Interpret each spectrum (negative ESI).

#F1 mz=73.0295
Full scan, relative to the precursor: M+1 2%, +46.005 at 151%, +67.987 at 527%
42.9726:1 44.9982:3[CHO2- (loss of C2H4)] 49.8533:1 55.4409:1 73.0295:100[C3H5O2- precursor]
Assignment: Composition C3H5O2-; not identified further. A better scan would help confirm this. RT = 8.3 min Energy setting: 77.
Candidates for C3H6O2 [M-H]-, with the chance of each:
propionate, CCC(=O)O: 9%
Hydroxyacetone, CC(=O)CO: 5%
Methyl acetate, COC(C)=O: 3%
other: 83%

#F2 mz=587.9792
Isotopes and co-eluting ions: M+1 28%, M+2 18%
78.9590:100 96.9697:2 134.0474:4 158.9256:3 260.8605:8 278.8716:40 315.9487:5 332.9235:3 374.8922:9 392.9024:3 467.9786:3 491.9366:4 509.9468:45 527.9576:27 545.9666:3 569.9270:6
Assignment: Reads as inorganic or metal-containing ion. RT = 8.4 min Energy setting: 77.

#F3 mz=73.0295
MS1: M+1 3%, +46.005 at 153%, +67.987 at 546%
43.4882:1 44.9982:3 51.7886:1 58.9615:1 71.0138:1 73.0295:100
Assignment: Likely formula C3H6O2 ([M-H]-, ion C3H5O2-). RT = 8.2 min Energy setting: 77.

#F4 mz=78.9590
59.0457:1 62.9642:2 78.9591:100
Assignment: Reads as inorganic or metal-containing ion. A better scan would help confirm this. RT = 8.2 min Energy setting: 77.

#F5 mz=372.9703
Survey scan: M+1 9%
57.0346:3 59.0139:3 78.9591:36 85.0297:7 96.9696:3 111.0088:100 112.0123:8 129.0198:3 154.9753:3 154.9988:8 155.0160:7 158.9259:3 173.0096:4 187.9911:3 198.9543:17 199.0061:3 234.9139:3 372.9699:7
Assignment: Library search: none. No confident formula. Fragments with one fitting formula: 111.0088 C5H3O3-, 85.0297 C4H5O2-. RT = 8.3 min Energy setting: 77.

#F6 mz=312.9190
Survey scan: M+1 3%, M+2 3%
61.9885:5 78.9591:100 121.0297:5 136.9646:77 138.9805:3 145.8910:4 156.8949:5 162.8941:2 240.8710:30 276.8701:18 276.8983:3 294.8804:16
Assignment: Reads as inorganic or metal-containing ion. RT = 8.4 min Energy setting: 77.

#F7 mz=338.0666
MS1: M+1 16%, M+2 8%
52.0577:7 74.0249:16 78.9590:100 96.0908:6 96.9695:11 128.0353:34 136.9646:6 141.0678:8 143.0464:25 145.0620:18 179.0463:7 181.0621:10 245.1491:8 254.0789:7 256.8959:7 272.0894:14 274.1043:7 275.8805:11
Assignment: Composition C10H16N3O8S-; not identified further. A better scan would help confirm this. Much of the strong signal is not assigned to this ion. RT = 8.1 min Energy setting: 77.

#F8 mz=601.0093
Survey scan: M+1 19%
78.9590:100[O3P-] 96.9696:5[H2O4P-] 111.0201:2 158.9252:5 180.9073:4 198.9175:5 211.0013:6 294.9392:3 312.9496:18 323.0301:3 381.9703:5[C8H11NNaO11P2-] 402.9943:5 406.9654:4 424.9767:34
Assignment: Likely Uridine 5'-diphosphoglucuronic acid, O=C(O)C1OC(OP(=O)(O)OP(=O)(O)OCC2OC(n3ccc(=O)[nH]c3=O)C(O)C2O)C(O)C(O)C1O or a close isomer (C15H22N2O18P2, [M+Na-2H]-). Likely class: Pyrimidine nucleotides. This ion alone may not settle the call. RT = 8.3 min Energy setting: 77.

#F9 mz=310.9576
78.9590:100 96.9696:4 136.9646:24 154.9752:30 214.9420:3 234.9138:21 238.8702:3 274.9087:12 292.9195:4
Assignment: Reads as inorganic or metal-containing ion. The spectrum may be mixed. RT = 8.1 min Energy setting: 77.

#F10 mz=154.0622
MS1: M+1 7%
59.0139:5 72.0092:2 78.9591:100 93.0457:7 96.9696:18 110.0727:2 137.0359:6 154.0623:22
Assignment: Composition C6H8N3O2-; not identified further. Much of the strong signal is not assigned to this ion. RT = 8.2 min Energy setting: 77.

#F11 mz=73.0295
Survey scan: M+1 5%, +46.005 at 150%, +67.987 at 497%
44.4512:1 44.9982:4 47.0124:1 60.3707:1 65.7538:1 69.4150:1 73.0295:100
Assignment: Composition C3H5O2-; not identified further. A better scan would help confirm this. RT = 8.4 min Energy setting: 77.

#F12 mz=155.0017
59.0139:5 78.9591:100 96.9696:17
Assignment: Reads as inorganic or metal-containing ion. The spectrum may be mixed. RT = 8.2 min Energy setting: 77.

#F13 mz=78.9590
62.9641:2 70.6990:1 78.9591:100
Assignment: Reads as inorganic or metal-containing ion. A better scan would help confirm this. RT = 8.4 min Energy setting: 77.

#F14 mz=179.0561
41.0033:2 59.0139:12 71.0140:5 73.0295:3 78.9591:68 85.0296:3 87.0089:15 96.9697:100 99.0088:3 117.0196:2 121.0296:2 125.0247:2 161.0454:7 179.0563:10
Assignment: Composition C6H11O6-; not identified further. Much of the strong signal is not assigned to this ion. The spectrum may be mixed. RT = 8.2 min Energy setting: 77.

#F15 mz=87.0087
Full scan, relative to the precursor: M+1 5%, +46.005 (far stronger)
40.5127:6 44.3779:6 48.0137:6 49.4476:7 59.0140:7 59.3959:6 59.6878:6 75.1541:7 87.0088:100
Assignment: Composition C3H3O3-; not identified further. A better scan would help confirm this. RT = 8.2 min Energy setting: 77.

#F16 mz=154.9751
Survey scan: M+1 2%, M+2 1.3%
59.0139:2 78.9591:100[O3P- metaphosphate] 96.9696:16[H2O4P- dihydrogen phosphate] 154.9752:7[C2H4O6P- precursor]
Assignment: Likely 2-Phosphoglycolic Acid, O=C(O)COP(=O)(O)O (C2H5O6P, [M-H]-). Likely class: Organic phosphoric acids and derivatives. RT = 8.1 min Energy setting: 77.
Candidates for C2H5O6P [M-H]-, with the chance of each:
2-Phosphoglycolic Acid, O=C(O)COP(=O)(O)O: 82%
other: 18%

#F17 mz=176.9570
78.9590:100[O3P- metaphosphate]
Assignment: Likely 2-Phosphoglycolic Acid, O=C(O)COP(=O)(O)O (C2H5O6P, [M+Na-2H]-). This ion alone may not settle the call. RT = 8.1 min Energy setting: 77.

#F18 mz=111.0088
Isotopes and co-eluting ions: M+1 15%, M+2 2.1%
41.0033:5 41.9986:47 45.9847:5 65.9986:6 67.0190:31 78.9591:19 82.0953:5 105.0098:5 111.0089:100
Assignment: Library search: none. No confident formula. Mass differences fit CO2 to 67.0190. Fragments with one fitting formula: 67.0190 C4H3O-, 41.0033 C2HO-. RT = 8.4 min Energy setting: 77.

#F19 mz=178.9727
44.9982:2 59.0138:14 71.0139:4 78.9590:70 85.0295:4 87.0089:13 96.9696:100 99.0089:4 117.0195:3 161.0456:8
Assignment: Likely salt cluster ion: C2H5O6PNa-. The spectrum may be mixed. RT = 8.2 min Energy setting: 77.

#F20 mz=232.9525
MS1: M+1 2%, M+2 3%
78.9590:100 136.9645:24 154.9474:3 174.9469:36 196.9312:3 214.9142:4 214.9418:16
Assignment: Reads as inorganic or metal-containing ion. RT = 8.1 min Energy setting: 77.

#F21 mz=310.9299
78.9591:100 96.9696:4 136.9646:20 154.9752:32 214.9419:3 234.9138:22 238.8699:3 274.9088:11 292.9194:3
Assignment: Reads as inorganic or metal-containing ion. RT = 8.1 min Energy setting: 77.

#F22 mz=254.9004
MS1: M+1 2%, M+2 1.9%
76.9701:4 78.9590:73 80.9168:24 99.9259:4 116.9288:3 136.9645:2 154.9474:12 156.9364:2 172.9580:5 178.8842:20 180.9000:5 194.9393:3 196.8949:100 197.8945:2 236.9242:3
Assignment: Reads as inorganic or metal-containing ion. RT = 8.1 min Energy setting: 77.

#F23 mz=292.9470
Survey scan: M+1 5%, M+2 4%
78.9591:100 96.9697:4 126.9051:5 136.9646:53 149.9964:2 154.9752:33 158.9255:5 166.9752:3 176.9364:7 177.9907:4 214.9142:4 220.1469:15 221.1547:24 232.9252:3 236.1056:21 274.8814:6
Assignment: Reads as inorganic or metal-containing ion. RT = 8.3 min Energy setting: 77.

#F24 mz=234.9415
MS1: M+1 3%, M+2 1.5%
78.9591:78[O3P- (loss of C2H5O6P)] 121.0409:2 136.9646:100[C2H2O5P- (loss of H3PO4)] 216.9022:2
Assignment: Likely formula C2H6O9P2 ([M-H]-, ion C2H5O9P2-). RT = 8.4 min Energy setting: 77.
Candidates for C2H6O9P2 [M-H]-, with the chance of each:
phosphono 2-phosphonooxyacetate, O=C(COP(=O)(O)O)OP(=O)(O)O: 19%
O=C(O)COP(=O)(O)OP(=O)(O)O (in silico): 7%
O=C(O)C(OP(=O)(O)O)P(=O)(O)O (in silico): 3%
other: 71%

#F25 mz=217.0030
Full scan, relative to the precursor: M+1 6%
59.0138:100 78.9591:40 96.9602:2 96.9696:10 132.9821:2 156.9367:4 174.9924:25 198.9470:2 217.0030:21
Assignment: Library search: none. Candidate ion formulas, none certain: C4H11O6P2-, score 0.33. Mass differences fit C2H2O to 174.9924. Fragments with one fitting formula: 59.0138 C2H3O2-. RT = 8.4 min Energy setting: 77.

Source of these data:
Species: Mus musculus
Mass spectrometer: Thermo orbitrap exploris 240
Preparation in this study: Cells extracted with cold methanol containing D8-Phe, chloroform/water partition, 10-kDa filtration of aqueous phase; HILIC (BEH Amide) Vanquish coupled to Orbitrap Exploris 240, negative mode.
Material: differentiated brown adipocytes
Time: 6 h
Genotype: MBC knockout
Treatment: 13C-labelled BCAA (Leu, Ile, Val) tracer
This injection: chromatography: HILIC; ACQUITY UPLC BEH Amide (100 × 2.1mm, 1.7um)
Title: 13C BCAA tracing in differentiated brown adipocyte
